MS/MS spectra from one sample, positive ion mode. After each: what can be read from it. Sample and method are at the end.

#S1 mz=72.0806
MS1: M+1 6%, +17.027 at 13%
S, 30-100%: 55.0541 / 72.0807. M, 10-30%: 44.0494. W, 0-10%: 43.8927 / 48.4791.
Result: Assigned ions: 55.0541 C4H7+, 44.0494 C2H6N+. Ion C4H10N+, likely [M+H]+ of C4H9N; structure open. Retention 7.4 min. Collision energy 50.
Possible structures (probability): Pyrrolidine, C1CCNC1 as [M+H]+ (22%); 1-aminobutan-2-ol, CCC(O)CN as [M+H-H2O]+ (3%); other (75%)

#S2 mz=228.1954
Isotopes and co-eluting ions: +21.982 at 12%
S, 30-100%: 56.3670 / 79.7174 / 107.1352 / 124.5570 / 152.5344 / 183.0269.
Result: Ion formula probably C13H26NO2+. This scan alone may not settle the call. Some main peaks are unassigned, so the spectrum may be mixed. Retention 7.4 min. Collision energy 50.

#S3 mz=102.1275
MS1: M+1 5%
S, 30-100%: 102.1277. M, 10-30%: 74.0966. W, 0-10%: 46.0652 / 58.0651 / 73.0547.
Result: Likely Triethylamine, CCN(CC)CC (C6H15N, [M+H]+). Likely class: Organonitrogen compounds. Retention 7.4 min. Collision energy 50.
Possible structures for C6H15N [M+H]+ (probability): Triethylamine, CCN(CC)CC (70%); other (30%)

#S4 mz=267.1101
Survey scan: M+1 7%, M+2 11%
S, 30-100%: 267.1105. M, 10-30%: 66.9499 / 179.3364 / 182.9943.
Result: Ion formula C11H20KN2O3+; adduct and structure open. Another ion of the same compound would help confirm this. Retention 7.5 min. Collision energy 50.

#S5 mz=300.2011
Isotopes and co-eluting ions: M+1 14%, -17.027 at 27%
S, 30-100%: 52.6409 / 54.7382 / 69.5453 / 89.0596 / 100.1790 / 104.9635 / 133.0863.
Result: [M+NH4]+ of C12H26O7; a weak lead is Hexaethylene glycol, OCCOCCOCCOCCOCCOCCO or something close to it. Some main peaks are unassigned, so the spectrum may be mixed. Retention 7.4 min. Collision energy 50.

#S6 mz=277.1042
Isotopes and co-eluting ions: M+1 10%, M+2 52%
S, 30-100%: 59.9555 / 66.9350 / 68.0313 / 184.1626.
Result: Ion formula probably C10H22KO6+. Another ion of the same compound would help confirm this. Some main peaks are unassigned, so the spectrum may be mixed. Retention 7.5 min. Collision energy 50.

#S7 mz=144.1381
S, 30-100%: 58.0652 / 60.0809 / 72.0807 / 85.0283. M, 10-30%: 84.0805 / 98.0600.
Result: Ion formula C8H18NO+; adduct and structure open. The spectrum may be mixed. Retention 7.4 min. Collision energy 50.

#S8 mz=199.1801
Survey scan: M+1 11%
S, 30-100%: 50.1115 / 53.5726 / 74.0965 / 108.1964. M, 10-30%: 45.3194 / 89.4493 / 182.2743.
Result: Ion formula C11H23N2O+; adduct and structure open. This scan alone may not settle the call. Some main peaks are unassigned, so the spectrum may be mixed. Retention 7.4 min. Collision energy 50.

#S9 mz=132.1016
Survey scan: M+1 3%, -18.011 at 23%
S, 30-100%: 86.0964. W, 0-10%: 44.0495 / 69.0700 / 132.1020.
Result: Likely Leucine, CC(C)CC(N)C(=O)O or a close isomer (C6H13NO2, [M+H]+). Likely class: Carboxylic acids and derivatives. Retention 7.4 min. Collision energy 50.
Possible structures for C6H13NO2 [M+H]+ (probability): Leucine, CC(C)CC(N)C(=O)O (82%); other (18%)

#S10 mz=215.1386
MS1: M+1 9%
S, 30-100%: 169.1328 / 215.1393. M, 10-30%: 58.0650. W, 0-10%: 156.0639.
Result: Ion C10H19N2O3+, likely [M+H]+ of C10H18N2O3; structure open. Likely class: Carboxylic acids and derivatives. Retention 7.4 min. Collision energy 50.

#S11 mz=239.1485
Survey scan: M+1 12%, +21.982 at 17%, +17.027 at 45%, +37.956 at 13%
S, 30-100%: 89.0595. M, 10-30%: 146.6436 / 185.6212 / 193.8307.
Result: Ion formula C10H23O6+; adduct and structure open. This scan alone may not settle the call. Retention 7.4 min. Collision energy 50.
Possible structures for C10H22O6 [M+H]+ (probability): pentaethylene glycol, OCCOCCOCCOCCOCCO (33%); other (67%)

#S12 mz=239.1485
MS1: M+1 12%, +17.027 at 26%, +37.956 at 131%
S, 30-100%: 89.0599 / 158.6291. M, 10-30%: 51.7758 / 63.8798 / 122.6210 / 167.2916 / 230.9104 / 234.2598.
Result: [M+H]+ of C10H22O6; best candidate, uncertain: pentaethylene glycol, OCCOCCOCCOCCOCCO. Some main peaks are unassigned, so the spectrum may be mixed. Retention 7.5 min. Collision energy 50.

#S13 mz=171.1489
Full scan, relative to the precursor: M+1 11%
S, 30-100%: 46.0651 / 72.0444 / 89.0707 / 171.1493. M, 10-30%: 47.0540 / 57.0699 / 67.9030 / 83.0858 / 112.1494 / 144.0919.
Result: Fragments: 89.0707 C3H9N2O+, 83.0858 C6H11+, 72.0444 C3H6NO+, 57.0699 C4H9+, 46.0651 C2H8N+. Likely 3-Cyclohexyl-1,1-dimethylurea, CN(C)C(=O)NC1CCCCC1 (C9H18N2O, [M+H]+). Likely class: Organic carbonic acids and derivatives. Retention 7.4 min. Collision energy 50.
Possible structures for C9H18N2O [M+H]+ (probability): 3-Cyclohexyl-1,1-dimethylurea, CN(C)C(=O)NC1CCCCC1 (87%); other (13%)

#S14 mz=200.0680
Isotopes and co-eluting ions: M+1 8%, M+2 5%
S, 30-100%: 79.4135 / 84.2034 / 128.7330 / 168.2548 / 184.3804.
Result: Ion formula C7H15KNO3+; adduct and structure open. Another ion of the same compound would help confirm this. Some main peaks are unassigned, so the spectrum may be mixed. Retention 7.4 min. Collision energy 50.

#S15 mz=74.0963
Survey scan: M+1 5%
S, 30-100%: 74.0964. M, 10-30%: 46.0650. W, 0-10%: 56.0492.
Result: Ion formula C4H12N+; adduct and structure open. Likely class: Organonitrogen compounds. May be an in-source fragment. Retention 7.4 min. Collision energy 50.

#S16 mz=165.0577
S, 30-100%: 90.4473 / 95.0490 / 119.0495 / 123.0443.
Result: Ion formula probably C6H13O3S+. This scan alone may not settle the call. Some main peaks are unassigned, so the spectrum may be mixed. The spectrum may be mixed. Retention 7.4 min. Collision energy 50.

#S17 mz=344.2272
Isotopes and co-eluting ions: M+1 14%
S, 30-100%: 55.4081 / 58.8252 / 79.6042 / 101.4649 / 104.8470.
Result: Ion formula probably C14H34NO8+. This scan alone may not settle the call. Some main peaks are unassigned, so the spectrum may be mixed. Retention 7.4 min. Collision energy 50.

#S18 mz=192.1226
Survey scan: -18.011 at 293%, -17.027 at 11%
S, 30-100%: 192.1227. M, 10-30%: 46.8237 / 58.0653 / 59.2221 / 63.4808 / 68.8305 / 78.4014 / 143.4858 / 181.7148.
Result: Ion formula C8H18NO4+; adduct and structure open. Another ion of the same compound would help confirm this. Some main peaks are unassigned, so the spectrum may be mixed. Retention 7.4 min. Collision energy 50.

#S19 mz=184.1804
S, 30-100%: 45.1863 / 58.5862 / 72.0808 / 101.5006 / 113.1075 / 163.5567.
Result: Ion formula C10H22N3+; adduct and structure open. The spectrum may be mixed. Retention 7.4 min. Collision energy 50.

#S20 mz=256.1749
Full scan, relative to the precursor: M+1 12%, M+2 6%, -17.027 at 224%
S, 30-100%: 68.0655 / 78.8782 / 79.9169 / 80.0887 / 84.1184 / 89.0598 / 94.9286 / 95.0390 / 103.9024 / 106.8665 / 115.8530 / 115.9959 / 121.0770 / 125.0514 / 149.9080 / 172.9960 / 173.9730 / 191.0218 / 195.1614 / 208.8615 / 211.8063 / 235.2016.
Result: Ion formula C10H26NO6+; adduct and structure open. Another ion of the same compound would help confirm this. Some main peaks are unassigned, so the spectrum may be mixed. Retention 7.4 min. Collision energy 50.

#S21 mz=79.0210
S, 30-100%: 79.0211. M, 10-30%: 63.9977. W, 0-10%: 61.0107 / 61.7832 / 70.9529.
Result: [M+H]+ of C2H6OS; a weak lead is Dimethyl sulfoxide, C[S+](C)[O-] or something close to it. Retention 7.4 min. Collision energy 50.
Possible structures for C2H6OS [M+H]+ (probability): Dimethyl sulfoxide, C[S+](C)[O-] (43%); 2-Mercaptoethanol, OCCS (13%); 1-sulfanylethanol, CC(O)S (5%); other (39%)

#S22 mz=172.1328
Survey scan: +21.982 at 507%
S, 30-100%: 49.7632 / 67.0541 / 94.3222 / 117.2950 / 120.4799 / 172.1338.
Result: Ion formula C9H18NO2+; adduct and structure open. This scan alone may not settle the call. Some main peaks are unassigned, so the spectrum may be mixed. Retention 7.4 min. Collision energy 50.

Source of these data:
Organism: Homo sapiens (uninfected)
Acquired on: Thermo Orbitrap Exploris 240
Material: red blood cells
Dose: 41 µM
Health: uninfected
Time: 8 h
Sample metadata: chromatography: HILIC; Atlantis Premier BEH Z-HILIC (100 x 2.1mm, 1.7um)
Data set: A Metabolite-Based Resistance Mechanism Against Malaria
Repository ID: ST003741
